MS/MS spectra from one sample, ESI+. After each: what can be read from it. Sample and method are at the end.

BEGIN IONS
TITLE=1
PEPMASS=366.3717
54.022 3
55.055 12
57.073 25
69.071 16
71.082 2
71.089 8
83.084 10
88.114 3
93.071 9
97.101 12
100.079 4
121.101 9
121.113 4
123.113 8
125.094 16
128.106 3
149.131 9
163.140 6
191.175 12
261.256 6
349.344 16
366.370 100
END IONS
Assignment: Ion formula probably C24H48NO+. It comes off at 328 s.

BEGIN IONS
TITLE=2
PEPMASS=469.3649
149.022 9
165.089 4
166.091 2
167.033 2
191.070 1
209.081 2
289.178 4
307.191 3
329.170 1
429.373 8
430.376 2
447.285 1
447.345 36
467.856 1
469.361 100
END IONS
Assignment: Ion formula probably C29H50NaO3+. A better scan would help confirm this. It comes off at 335 s.

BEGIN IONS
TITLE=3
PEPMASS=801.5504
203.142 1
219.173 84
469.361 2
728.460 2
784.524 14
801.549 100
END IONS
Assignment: [M+NH4]+ of C48H69N3O6; best candidate, uncertain: Irganox 3114, CC(C)(C)c1cc(Cn2c(=O)n(Cc3cc(C(C)(C)C)c(O)c(C(C)(C)C)c3)c(=O)n(Cc3cc(C(C)(C)C)c(O)c(C(C)(C)C)c3)c2=O)cc(C(C)(C)C)c1O. Likely class: Benzene and substituted derivatives. Confidence 0.65. It comes off at 335 s.
Annotated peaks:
  m/z 219.173 C15H23O+
  m/z 784.524 C48H70N3O6+
  m/z 801.549 precursor
Structure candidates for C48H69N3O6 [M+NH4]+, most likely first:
  Irganox 3114, CC(C)(C)c1cc(Cn2c(=O)n(Cc3cc(C(C)(C)C)c(O)c(C(C)(C)C)c3)c(=O)n(Cc3cc(C(C)(C)C)c(O)c(C(C)(C)C)c3)c2=O)cc(C(C)(C)C)c1O, p=0.65
  not listed, p=0.35

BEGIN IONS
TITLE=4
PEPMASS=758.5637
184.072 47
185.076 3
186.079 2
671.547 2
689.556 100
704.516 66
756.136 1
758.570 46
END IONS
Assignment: Likely formula C42H80NO8P ([M+H]+, ion C42H81NO8P+). Likely class: Glycerophospholipids. Confidence 0.78. It comes off at 337 s.
Annotated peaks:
  m/z 184.072 C5H15NO4P+
  m/z 704.516 C38H75NO8P+
  m/z 758.570 precursor

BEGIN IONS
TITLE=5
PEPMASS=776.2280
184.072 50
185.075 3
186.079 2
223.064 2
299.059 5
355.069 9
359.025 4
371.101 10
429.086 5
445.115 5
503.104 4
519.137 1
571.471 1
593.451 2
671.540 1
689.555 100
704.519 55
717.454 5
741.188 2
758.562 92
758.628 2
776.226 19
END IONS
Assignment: Reads as siloxane background ion. A better scan would help confirm this. Confidence 0.93. It comes off at 337 s.

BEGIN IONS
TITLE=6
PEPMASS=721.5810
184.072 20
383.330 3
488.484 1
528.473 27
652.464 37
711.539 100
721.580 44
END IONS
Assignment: Ion formula probably C39H82N2O7P+. A better scan would help confirm this. Much of the strong signal is not assigned to this ion. It comes off at 339 s.

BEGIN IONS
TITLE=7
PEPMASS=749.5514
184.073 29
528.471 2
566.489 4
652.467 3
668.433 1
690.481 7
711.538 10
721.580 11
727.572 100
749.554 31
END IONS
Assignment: Composition C41H79N2NaO6P+; not identified further. A better scan would help confirm this. Much of the strong signal is not assigned to this ion. It comes off at 340 s.

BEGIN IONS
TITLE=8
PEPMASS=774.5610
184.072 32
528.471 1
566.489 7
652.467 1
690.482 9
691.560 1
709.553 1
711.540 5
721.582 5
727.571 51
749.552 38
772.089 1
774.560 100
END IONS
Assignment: Ion formula probably C42H81NO9P+. Likely class: Glycerophospholipids. Confidence 0.74. It comes off at 340 s.
Annotated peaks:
  m/z 184.072 C5H15NO4P+
  m/z 566.489 C31H69NO5P+
  m/z 690.482 C40H69NO6P+
  m/z 774.560 precursor

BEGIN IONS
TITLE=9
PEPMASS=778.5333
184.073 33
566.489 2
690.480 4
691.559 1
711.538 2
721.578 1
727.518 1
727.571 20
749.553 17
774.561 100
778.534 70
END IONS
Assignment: Composition C44H77NO8P+; not identified further. Much of the strong signal is not assigned to this ion. It comes off at 340 s.

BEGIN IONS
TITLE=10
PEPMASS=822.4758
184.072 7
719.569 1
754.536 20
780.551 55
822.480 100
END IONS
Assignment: Ion formula probably C48H69KN3O6+. This ion alone may not settle the call. It comes off at 342 s.

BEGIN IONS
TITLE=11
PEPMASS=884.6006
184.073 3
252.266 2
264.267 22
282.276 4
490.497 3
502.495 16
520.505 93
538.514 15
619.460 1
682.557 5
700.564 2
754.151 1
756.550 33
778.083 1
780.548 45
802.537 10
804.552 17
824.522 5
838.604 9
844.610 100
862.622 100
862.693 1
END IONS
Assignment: Ion formula probably C46H87NNaO13+. Confidence 0.61. It comes off at 356 s.
Annotated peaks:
  m/z 538.514 C34H68NO3+
  m/z 838.604 C45H85NNaO11+

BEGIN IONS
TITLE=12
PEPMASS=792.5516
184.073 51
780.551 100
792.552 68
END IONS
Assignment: Likely formula C45H78NO8P ([M+H]+, ion C45H79NO8P+). A better scan would help confirm this. Confidence 0.83. It comes off at 358 s.
Annotated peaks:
  m/z 184.073 C5H15NO4P+
  m/z 792.552 precursor

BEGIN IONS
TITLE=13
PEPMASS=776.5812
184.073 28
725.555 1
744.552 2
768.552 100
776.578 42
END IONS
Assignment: Ion formula probably C42H83NO9P+. A better scan would help confirm this. Much of the strong signal is not assigned to this ion. It comes off at 362 s.

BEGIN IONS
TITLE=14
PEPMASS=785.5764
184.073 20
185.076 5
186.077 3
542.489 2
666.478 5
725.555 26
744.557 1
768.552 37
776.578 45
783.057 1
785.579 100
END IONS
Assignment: Ion formula probably C43H82N2O8P+. Confidence 0.64. It comes off at 363 s.
Annotated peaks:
  m/z 184.073 C5H15NO4P+
  m/z 725.555 C41H78N2O6P+
  m/z 768.552 C43H79NO8P+
  m/z 785.579 precursor

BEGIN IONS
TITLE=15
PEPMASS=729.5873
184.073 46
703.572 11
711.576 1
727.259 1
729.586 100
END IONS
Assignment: Likely the lipid SM 36:2;O2 (C41H81N2O6P, [M+H]+). Confidence 0.83. It comes off at 365 s.
Annotated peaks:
  m/z 184.073 C5H15NO4P+
  m/z 703.572 C39H80N2O6P+
  m/z 729.586 precursor

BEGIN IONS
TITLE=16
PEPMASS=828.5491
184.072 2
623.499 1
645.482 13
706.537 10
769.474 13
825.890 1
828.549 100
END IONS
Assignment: Likely formula C46H80NO8P ([M+Na]+, ion C46H80NNaO8P+). Likely class: Glycerophospholipids. Confidence 0.89. It comes off at 369 s.
Annotated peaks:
  m/z 769.474 C43H71NaO8P+
  m/z 828.549 precursor

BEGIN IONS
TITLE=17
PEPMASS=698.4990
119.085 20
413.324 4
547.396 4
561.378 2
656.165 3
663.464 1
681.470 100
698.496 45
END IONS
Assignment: Ion formula probably C42H68NO7+. Confidence 0.58. It comes off at 373 s.
Annotated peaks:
  m/z 119.085 C9H11+
  m/z 547.396 C33H55O6+
  m/z 681.470 C42H65O7+
  m/z 698.496 precursor
Structure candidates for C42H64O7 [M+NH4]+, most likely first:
  CCCCCCCCCCCCCCCCCC(=O)OCC(O)C1OC(c2ccc(C)c(C)c2)OC2COC(c3ccc(C)c(C)c3)OC21, p=0.14
  not listed, p=0.86

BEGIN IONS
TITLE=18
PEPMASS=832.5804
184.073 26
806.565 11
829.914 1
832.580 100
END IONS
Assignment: Likely formula C48H82NO8P ([M+H]+, ion C48H83NO8P+). Likely class: Glycerophospholipids. Confidence 0.81. It comes off at 376 s.
Annotated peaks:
  m/z 184.073 C5H15NO4P+
  m/z 806.565 C46H81NO8P+
  m/z 832.580 precursor

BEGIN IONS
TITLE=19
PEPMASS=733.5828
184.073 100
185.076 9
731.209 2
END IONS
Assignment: Tentatively the lipid SM 35:1;O3 (C40H81N2O7P, [M+H]+). Confidence 0.70. It comes off at 377 s.
Annotated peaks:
  m/z 184.073 C5H15NO4P+

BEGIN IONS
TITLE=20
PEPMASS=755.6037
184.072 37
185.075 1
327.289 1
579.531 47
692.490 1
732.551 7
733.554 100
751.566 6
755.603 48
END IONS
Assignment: Ion formula probably C43H84N2O6P+. It comes off at 378 s.

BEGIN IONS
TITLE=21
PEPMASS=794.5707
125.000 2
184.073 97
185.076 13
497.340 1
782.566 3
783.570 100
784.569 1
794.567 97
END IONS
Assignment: Composition C45H81NO8P+; not identified further. A better scan would help confirm this. It comes off at 378 s.

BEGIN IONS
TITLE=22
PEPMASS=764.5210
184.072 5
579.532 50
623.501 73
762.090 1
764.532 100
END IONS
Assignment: Ion formula probably C43H75NO8P+. Likely class: Glycerophospholipids. A better scan would help confirm this. Confidence 0.89. It comes off at 380 s.
Annotated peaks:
  m/z 184.072 C5H15NO4P+
  m/z 579.532 C37H71O4+
  m/z 623.501 C41H67O4+

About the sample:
Organism or sample type: Homo sapiens
Run details: material: plasma
Dataset: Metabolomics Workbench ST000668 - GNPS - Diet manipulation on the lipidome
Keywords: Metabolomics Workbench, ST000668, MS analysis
